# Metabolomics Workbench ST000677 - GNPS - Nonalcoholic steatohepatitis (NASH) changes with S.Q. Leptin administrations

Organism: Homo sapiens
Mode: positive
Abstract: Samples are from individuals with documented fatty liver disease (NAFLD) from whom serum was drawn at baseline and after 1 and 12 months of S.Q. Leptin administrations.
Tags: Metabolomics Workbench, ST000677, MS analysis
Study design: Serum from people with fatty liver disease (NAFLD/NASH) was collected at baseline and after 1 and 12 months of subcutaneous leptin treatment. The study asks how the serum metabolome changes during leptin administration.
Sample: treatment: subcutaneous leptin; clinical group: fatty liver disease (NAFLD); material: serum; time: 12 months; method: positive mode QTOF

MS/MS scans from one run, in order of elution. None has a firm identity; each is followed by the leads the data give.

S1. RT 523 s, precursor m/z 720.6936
[59.063,5]
[88.113,1] [C5H14N+]
[184.075,2]
[296.296,1]
[442.311,1]
[579.532,16] [C38H70NNaO+•]
[601.624,1]
[619.616,2]
[619.644,1]
[644.625,1]
[644.651,1]
[660.634,2]
[703.569,1]
[720.698,100] [precursor]
Call: Ion formula probably C48H91NNaO+. This scan alone may not settle the call. Estimated probability 0.73.

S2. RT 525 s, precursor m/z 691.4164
[301.139,33] [C16H22NaO4+]
[413.264,100] [C24H38NaO4+]
[691.416,36] [precursor]
Call: Ion formula probably C40H60NaO8+. Estimated probability 0.86.

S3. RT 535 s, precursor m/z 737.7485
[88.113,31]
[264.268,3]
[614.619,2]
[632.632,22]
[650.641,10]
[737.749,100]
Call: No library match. Tentative formulas, best first: C47H97N2O3+, score 0.32. By mass alone: 88.113 C5H14N+.
